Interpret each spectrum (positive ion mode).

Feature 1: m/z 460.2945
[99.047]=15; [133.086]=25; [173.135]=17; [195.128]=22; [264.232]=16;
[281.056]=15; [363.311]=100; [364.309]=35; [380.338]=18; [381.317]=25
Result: Best ion formula, uncertain: C20H46NO8S+. A better scan would help confirm this. Observed at 6.2 min.

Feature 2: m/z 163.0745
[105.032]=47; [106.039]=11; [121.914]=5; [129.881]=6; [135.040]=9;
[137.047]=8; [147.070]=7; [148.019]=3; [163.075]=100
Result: Ion formula C10H11O2+; adduct and structure open. A better scan would help confirm this. Observed at 6.2 min.

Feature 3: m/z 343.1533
[105.032]=41 C7H5O+; [163.075]=100 C10H11O2+; [164.078]=14
Result: Tentatively Di(propylene glycol) dibenzoate, CC(COCC(C)OC(=O)c1ccccc1)OC(=O)c1ccccc1 (C20H22O5, [M+H]+). Likely class: Benzene and substituted derivatives. Confidence 0.61. Observed at 6.3 min.
Structure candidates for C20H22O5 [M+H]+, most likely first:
Di(propylene glycol) dibenzoate, CC(COCC(C)OC(=O)c1ccccc1)OC(=O)c1ccccc1 0.61
2-(2-benzoyloxypropoxy)propyl benzoate, CC(COC(=O)c1ccccc1)OCC(C)OC(=O)c1ccccc1 0.11
3-(3-benzoyloxypropoxy)propyl benzoate, O=C(OCCCOCCCOC(=O)c1ccccc1)c1ccccc1 0.10
2-(1-benzoyloxypropan-2-yloxy)propyl benzoate, CC(COC(=O)c1ccccc1)OC(C)COC(=O)c1ccccc1 0.09
none of these 0.09

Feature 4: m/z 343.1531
[105.033]=35 C7H5O+; [106.037]=4; [163.075]=100 C10H11O2+; [164.077]=13; [323.266]=4
Result: Tentatively Di(propylene glycol) dibenzoate, CC(COCC(C)OC(=O)c1ccccc1)OC(=O)c1ccccc1 (C20H22O5, [M+H]+). A better scan would help confirm this. Confidence 0.50. Observed at 6.3 min.
Structure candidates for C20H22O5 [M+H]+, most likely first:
Di(propylene glycol) dibenzoate, CC(COCC(C)OC(=O)c1ccccc1)OC(=O)c1ccccc1 0.50
2-(2-benzoyloxypropoxy)propyl benzoate, CC(COC(=O)c1ccccc1)OCC(C)OC(=O)c1ccccc1 0.07
3-(3-benzoyloxypropoxy)propyl benzoate, O=C(OCCCOCCCOC(=O)c1ccccc1)c1ccccc1 0.06
none of these 0.37

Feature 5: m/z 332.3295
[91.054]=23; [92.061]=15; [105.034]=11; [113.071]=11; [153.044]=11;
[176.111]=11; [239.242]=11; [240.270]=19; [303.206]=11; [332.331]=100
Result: [M]+ of C23H42N; a weak lead is Benzyl-dimethyl-tetradecylammonium, CCCCCCCCCCCCCC[N+](C)(C)Cc1ccccc1 or something close to it. Observed at 6.4 min.

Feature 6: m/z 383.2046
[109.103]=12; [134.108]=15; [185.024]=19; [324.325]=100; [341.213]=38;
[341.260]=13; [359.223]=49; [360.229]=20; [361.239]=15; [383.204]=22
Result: Best ion formula, uncertain: C18H32NaO7+. A better scan would help confirm this. Much of the strong signal is not assigned to this ion. Observed at 6.5 min.

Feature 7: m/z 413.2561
[89.061]=21 C4H9O2+; [107.071]=13; [133.085]=23 C6H13O3+; [139.110]=11; [147.121]=11;
[151.096]=89 C6H15O4+; [271.260]=13; [297.274]=36; [333.299]=100 C19H41O4+ loss of SO3; [334.308]=23
Result: [M+H]+ of C19H40O7S; a weak lead is 2-[2-(2-tridecoxyethoxy)ethoxy]ethyl hydrogen sulfate, CCCCCCCCCCCCCOCCOCCOCCOS(=O)(=O)O or something close to it. Likely class: Organic sulfuric acids and derivatives. A better scan would help confirm this. Confidence 0.53. Observed at 6.5 min.
Structure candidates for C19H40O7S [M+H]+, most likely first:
2-[2-(2-tridecoxyethoxy)ethoxy]ethyl hydrogen sulfate, CCCCCCCCCCCCCOCCOCCOCCOS(=O)(=O)O 0.53
none of these 0.47

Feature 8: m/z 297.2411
[95.085]=14 C7H11+; [153.127]=10 C10H17O+; [169.159]=16 C11H21O+; [183.137]=100 C11H19O2+; [184.138]=11;
[251.236]=36 C17H31O+ loss of CH2O2; [252.239]=10; [279.229]=19 C18H31O2+ loss of H2O; [280.232]=11; [297.241]=17 precursor
Result: C18H33O3+; most likely C18H32O3 as [M+H]+. No structure assigned. Confidence 0.87. Observed at 6.6 min.

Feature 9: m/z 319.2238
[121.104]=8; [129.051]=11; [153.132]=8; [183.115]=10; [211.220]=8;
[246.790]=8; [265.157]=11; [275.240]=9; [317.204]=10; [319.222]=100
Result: Ion formula C18H32NaO3+; adduct and structure open. Another ion of the same compound would help confirm this. Observed at 6.6 min.

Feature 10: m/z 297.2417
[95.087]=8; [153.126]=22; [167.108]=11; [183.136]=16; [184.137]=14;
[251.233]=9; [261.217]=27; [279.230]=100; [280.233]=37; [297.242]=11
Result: C18H33O3+; most likely C18H32O3 as [M+H]+. No structure assigned. Observed at 6.6 min.

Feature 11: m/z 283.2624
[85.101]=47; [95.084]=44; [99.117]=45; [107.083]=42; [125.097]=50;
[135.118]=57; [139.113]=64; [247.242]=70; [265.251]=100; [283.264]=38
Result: Ion formula C18H35O2+; adduct and structure open. A better scan would help confirm this. Observed at 6.6 min.

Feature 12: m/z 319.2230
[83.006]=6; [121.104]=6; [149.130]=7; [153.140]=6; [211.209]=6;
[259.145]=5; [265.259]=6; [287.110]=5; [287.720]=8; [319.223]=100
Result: Best ion formula, uncertain: C18H32NaO3+. Another ion of the same compound would help confirm this. Observed at 6.6 min.

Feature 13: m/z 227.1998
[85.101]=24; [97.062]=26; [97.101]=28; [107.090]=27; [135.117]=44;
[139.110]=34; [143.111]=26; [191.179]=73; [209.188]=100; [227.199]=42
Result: Ion formula C14H27O2+; adduct and structure open. Much of the strong signal is not assigned to this ion. Observed at 6.7 min.

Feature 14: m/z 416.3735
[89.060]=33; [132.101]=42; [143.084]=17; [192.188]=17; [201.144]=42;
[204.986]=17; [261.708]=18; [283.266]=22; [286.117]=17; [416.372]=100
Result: Best ion formula, uncertain: C24H50NO4+. A better scan would help confirm this. Much of the strong signal is not assigned to this ion. Observed at 6.7 min.

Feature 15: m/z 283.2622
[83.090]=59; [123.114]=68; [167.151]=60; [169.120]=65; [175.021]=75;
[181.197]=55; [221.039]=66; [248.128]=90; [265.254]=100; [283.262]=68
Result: Ion formula C18H35O2+; adduct and structure open. Much of the strong signal is not assigned to this ion. Observed at 6.7 min.

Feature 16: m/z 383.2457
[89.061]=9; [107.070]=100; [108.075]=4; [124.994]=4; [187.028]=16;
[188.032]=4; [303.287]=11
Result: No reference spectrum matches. No formula scored well. Mass differences fit SO3 to 303.287. Small ions: 107.070 C4H11O3+. Observed at 6.7 min.

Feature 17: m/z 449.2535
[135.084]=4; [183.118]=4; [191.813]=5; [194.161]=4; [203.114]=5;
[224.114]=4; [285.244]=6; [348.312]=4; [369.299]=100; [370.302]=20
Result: Ion formula C20H42NaO7S+; adduct and structure open. A better scan would help confirm this. Observed at 6.9 min.

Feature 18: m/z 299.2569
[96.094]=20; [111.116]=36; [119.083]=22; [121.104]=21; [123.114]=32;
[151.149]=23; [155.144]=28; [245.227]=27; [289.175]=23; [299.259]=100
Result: Ion formula C18H35O3+; adduct and structure open. Much of the strong signal is not assigned to this ion. Observed at 6.9 min.

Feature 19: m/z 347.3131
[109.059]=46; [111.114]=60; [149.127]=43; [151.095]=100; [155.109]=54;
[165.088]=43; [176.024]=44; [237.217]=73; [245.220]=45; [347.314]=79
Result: Ion formula C20H43O4+; adduct and structure open. A better scan would help confirm this. Much of the strong signal is not assigned to this ion. Observed at 6.9 min.

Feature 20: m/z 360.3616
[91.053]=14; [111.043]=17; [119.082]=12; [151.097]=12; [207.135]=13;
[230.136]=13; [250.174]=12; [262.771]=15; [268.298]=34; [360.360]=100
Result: [M]+ of C25H46N; a weak lead is Cetalkonium, CCCCCCCCCCCCCCCC[N+](C)(C)Cc1ccccc1 or something close to it. Much of the strong signal is not assigned to this ion. Observed at 6.9 min.

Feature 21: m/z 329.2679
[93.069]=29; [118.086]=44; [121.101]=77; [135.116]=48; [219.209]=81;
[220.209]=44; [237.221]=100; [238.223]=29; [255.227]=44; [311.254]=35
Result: Probably MG 16:1, C19H36O4, as [M+H]+. Much of the strong signal is not assigned to this ion. Observed at 6.9 min.

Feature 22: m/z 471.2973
[89.059]=16 C4H9O2+; [107.070]=7 C4H11O3+; [133.085]=14 C6H13O3+; [151.092]=6; [195.122]=23 C8H19O5+;
[311.295]=6 C20H39O2+; [373.206]=5; [391.341]=100 C22H47O5+ loss of SO3; [392.344]=43; [393.350]=6
Result: Best ion formula, uncertain: C22H47O8S+. Confidence 0.57. Observed at 7.0 min.
Structure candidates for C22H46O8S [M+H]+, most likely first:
CCCCCCCCCCCCCCOCCOCCOCCOCCOS(=O)(=O)O 0.38
CCCCCCCCCCCCOCCOCCOCCOCC(CC)OS(=O)(=O)O 0.07
CCCCCCCCCCOCCCOCCCOCCCOCCCOS(=O)(=O)O 0.04
none of these 0.51

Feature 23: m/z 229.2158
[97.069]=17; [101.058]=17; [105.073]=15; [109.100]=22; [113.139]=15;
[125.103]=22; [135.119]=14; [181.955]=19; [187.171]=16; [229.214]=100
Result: Best ion formula, uncertain: C14H29O2+. Much of the strong signal is not assigned to this ion. Observed at 7.1 min.

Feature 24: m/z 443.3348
[165.119]=6; [268.167]=8 C15H24O4+•; [311.294]=60 C20H39O2+; [312.297]=16; [372.977]=6;
[425.325]=7 C25H45O5+ loss of H2O; [437.273]=8; [441.316]=7; [441.380]=7; [443.335]=100 precursor
Result: Best ion formula, uncertain: C25H47O6+. Confidence 0.64. Observed at 7.1 min.

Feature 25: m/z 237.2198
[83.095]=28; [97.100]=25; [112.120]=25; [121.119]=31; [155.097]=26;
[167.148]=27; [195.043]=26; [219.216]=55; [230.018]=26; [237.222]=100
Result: Best ion formula, uncertain: C16H29O+. Much of the strong signal is not assigned to this ion. Observed at 7.3 min.

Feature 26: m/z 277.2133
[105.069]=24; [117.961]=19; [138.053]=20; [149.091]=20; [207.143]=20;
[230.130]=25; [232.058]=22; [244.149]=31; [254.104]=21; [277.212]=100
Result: Ion formula C16H30NaO2+; adduct and structure open. Another ion of the same compound would help confirm this. Much of the strong signal is not assigned to this ion. Observed at 7.3 min.

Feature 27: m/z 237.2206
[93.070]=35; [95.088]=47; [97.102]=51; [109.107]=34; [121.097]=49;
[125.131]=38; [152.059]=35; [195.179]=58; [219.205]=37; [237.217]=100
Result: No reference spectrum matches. No formula scored well. Small ions: 125.131 C9H17+, 93.070 C7H9+. Observed at 7.3 min.

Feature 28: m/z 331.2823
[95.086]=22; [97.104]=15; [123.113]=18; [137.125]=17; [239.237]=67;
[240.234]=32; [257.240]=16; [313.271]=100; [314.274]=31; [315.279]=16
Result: Ion formula C19H39O4+; adduct and structure open. Much of the strong signal is not assigned to this ion. Observed at 7.3 min.

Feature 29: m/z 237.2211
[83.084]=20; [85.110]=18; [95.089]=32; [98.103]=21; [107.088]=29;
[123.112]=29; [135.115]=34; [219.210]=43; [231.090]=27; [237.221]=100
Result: Ion formula C16H29O+; adduct and structure open. Much of the strong signal is not assigned to this ion. Observed at 7.4 min.

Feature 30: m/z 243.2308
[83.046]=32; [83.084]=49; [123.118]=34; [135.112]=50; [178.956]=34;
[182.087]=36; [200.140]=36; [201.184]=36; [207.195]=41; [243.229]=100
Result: C15H31O2+; most likely C15H30O2 as [M+H]+. No structure assigned. Much of the strong signal is not assigned to this ion. Observed at 7.4 min.

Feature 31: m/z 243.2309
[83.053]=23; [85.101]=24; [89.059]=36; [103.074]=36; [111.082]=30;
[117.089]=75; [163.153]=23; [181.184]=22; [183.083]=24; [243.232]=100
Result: C15H31O2+; most likely C15H30O2 as [M+H]+. No structure assigned. Much of the strong signal is not assigned to this ion. Observed at 7.5 min.

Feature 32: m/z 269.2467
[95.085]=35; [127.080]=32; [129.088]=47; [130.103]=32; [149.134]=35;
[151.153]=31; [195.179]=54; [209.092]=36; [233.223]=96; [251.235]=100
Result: Ion formula C17H33O2+; adduct and structure open. Much of the strong signal is not assigned to this ion. Observed at 7.6 min.

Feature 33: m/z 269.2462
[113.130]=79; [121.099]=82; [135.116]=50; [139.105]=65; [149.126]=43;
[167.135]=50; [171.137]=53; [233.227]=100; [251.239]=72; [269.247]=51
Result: Ion formula C17H33O2+; adduct and structure open. Much of the strong signal is not assigned to this ion. Observed at 7.6 min.

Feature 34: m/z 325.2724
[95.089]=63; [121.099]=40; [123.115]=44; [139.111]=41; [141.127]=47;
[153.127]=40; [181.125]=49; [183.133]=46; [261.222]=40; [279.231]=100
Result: Best ion formula, uncertain: C20H37O3+. Much of the strong signal is not assigned to this ion. Observed at 7.7 min.

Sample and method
Species: Homo sapiens
Acquired on: maXis
Method: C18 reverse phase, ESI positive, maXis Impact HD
Clinical group: healthy
Material: skin swab, ring finger
Extract: ethanol-water (1:1)
Dataset: Forensic study, swabs of hands and objects, 80 volunteers.
Accession: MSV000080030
